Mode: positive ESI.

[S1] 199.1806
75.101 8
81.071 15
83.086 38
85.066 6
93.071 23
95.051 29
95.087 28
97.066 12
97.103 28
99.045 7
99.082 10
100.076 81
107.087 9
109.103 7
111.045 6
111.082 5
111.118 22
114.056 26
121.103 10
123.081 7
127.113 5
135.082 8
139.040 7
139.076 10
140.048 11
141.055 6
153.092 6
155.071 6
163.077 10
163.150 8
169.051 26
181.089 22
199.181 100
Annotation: Reads as inorganic or metal-containing ion. A better scan would help confirm this. Elutes at 0.4 min.

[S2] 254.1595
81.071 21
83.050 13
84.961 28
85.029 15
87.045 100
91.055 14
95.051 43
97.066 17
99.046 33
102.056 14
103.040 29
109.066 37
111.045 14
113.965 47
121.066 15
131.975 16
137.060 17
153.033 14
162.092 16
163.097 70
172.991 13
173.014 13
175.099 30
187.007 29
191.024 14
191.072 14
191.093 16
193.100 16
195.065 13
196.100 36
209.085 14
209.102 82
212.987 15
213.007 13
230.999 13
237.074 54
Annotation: Composition C10H24NO6+; not identified further. A better scan would help confirm this. Elutes at 0.6 min.

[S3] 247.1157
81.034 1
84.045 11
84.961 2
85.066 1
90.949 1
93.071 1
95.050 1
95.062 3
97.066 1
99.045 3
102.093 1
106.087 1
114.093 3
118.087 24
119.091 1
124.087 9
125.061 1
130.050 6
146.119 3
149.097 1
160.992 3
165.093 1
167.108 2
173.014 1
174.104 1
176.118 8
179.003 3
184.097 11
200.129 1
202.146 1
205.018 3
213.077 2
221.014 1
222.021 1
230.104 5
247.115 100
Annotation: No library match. No formula scored well. By mass alone: 124.087 C6H10N3+, 118.087 C5H12NO2+, 84.045 C4H6NO+. Possible markers: 84.045 (glutamate or glutamine fragment). Elutes at 0.5 min.

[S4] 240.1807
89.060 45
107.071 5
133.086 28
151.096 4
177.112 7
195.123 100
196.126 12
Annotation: Likely 3,6,9,12-Tetraoxatetradecan-1-ol, CCOCCOCCOCCOCCO (C10H22O5, [M+NH4]+). Class: Organooxygen compounds. Elutes at 0.6 min.
Possible structures for C10H22O5 [M+NH4]+ (probability): 3,6,9,12-Tetraoxatetradecan-1-ol, CCOCCOCCOCCOCCO, p=0.73; not listed, p=0.27
Peaks: m/z 195.123 C8H19O5+ loss of C2H7N; m/z 177.112 C8H17O4+ loss of C2H9NO; m/z 151.096 C6H15O4+ from *OCCOCCOCCO; m/z 107.071 C4H11O3+ from *OCCOCCO; m/z 89.060 C4H9O2+

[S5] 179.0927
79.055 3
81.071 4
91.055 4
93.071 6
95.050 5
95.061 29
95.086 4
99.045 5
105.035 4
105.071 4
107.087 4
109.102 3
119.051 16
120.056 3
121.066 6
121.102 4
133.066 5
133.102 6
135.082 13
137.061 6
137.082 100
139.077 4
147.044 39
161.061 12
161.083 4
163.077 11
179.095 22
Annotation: Ion formula probably C8H11N4O+. A better scan would help confirm this. Elutes at 0.3 min.
Peaks: m/z 179.095 C8H11N4O+ precursor; m/z 137.082 C6H9N4+ loss of C2H2O; m/z 95.061 C5H7N2+ loss of C3H4N2O

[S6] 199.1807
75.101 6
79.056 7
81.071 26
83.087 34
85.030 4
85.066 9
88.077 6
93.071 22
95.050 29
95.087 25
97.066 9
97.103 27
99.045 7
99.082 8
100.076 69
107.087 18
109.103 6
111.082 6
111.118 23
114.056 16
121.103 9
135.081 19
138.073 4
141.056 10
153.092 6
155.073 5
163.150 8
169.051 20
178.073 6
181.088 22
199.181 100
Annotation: Ion formula probably C11H23N2O+. The call may need more than this one scan. Elutes at 0.2 min.

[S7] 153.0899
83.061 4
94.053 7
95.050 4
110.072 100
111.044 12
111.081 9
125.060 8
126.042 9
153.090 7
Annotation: C9H13O2+; most likely C9H12O2 as [M+H]+. No structure assigned. Elutes at 0.3 min.

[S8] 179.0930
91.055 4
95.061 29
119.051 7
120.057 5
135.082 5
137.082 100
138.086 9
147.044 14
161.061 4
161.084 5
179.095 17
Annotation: Ion formula probably C8H11N4O+. A better scan would help confirm this. Elutes at 0.1 min.
Peaks: m/z 179.095 C8H11N4O+ precursor; m/z 137.082 C6H9N4+ loss of C2H2O; m/z 95.061 C5H7N2+ loss of C3H4N2O

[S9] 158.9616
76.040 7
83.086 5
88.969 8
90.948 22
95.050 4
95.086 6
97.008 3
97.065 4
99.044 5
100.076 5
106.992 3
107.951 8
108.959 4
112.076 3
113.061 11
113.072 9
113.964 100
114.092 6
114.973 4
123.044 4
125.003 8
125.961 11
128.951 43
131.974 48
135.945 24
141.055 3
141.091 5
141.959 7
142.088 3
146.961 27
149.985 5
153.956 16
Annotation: Reads as inorganic or metal-containing ion. Elutes at 0.6 min.

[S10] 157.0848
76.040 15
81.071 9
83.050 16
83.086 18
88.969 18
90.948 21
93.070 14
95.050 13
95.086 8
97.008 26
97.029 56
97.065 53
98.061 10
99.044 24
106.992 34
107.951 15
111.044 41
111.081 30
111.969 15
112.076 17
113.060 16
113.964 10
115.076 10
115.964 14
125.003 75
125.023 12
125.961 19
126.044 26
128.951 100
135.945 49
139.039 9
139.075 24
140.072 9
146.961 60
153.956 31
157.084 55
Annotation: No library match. No formula scored well. Losses from the precursor: H2O to 139.075, CH5N to 126.044. By mass alone: 115.076 C6H11O2+, 113.060 C6H9O2+, 112.076 C6H10NO+, 111.081 C7H11O+, 111.044 C6H7O2+, 99.044 C5H7O2+, 97.065 C6H9O+, 97.029 C5H5O2+, 95.086 C7H11+, 95.050 C6H7O+, 93.070 C7H9+, 83.086 C6H11+, 83.050 C5H7O+, 81.071 C6H9+. Elutes at 0.6 min.

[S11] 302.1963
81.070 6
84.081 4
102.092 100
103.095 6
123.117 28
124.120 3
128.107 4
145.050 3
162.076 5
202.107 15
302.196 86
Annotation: Tentatively CC1(C)CC(OC(=O)CCC(=O)O)CC(C)(C)N1CCO or a related isomer (C15H27NO5, [M+H]+). Elutes at 0.6 min.
Possible structures for C15H27NO5 [M+H]+ (probability): CC1(C)CC(O)CC(C)(C)N1CCOC(=O)CCC(=O)O, p=0.30; CC1(C)CC(OC(=O)CCC(=O)O)CC(C)(C)N1CCO, p=0.30; not listed, p=0.40
Peaks: m/z 302.196 C15H28NO5+ precursor; m/z 202.107 C9H16NO4+; m/z 162.076 C6H12NO4+; m/z 128.107 C7H14NO+; m/z 123.117 C9H15+; m/z 102.092 C5H12NO+; m/z 81.070 C6H9+

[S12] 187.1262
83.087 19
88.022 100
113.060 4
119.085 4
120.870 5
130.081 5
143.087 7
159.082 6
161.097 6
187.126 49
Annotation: C9H19N2S+; most likely C9H18N2S as [M+H]+. No structure assigned. A better scan would help confirm this. Elutes at 0.5 min.
Possible structures for C9H18N2S [M+H]+ (probability): 3-cyclohexyl-1,1-dimethylthiourea, CN(C)C(=S)NC1CCCCC1, p=0.21; 3-butyl-2,3,6,7-tetrahydro-1,4-thiazepin-5-amine, CCCCC1CSCCC(N)=N1, p=0.03; not listed, p=0.76
Peaks: m/z 187.126 C9H19N2S+ precursor; m/z 88.022 C3H6NS+ loss of C6H13N

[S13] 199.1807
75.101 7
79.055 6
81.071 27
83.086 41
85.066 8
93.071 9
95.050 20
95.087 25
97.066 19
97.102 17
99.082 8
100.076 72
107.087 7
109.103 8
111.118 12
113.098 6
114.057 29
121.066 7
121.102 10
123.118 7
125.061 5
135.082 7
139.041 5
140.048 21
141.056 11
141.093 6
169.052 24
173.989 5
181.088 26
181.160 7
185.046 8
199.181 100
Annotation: Ion formula probably C11H23N2O+. The call may need more than this one scan. Elutes at 0.2 min.

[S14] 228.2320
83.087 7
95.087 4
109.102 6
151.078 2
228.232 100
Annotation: Ion formula probably C14H30NO+. Elutes at 0.1 min.

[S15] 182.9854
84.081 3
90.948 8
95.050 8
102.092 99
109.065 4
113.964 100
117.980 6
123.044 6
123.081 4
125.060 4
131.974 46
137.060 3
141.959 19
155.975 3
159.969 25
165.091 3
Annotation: Probably not a sample metabolite as such: iron adduct ion, FeC5H7N2O2+. Elutes at 0.6 min.

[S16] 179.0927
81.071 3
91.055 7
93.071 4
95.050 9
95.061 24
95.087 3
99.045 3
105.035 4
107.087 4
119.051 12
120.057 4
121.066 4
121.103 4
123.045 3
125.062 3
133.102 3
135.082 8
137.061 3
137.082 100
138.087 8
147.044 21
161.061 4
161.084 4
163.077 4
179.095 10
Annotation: Ion formula probably C8H11N4O+. A better scan would help confirm this. Elutes at 0.2 min.
Peaks: m/z 179.095 C8H11N4O+ precursor; m/z 137.082 C6H9N4+ loss of C2H2O; m/z 95.061 C5H7N2+ loss of C3H4N2O; m/z 95.050 C6H7O+ loss of C2H4N4

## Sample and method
Source given for the study: environmental samples
Acquired on: Q Exactive
Preparation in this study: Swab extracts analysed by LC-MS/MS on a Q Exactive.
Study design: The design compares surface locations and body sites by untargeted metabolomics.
Material: car surface swab
Area: Driver
Project: MS Human habitat Group 3
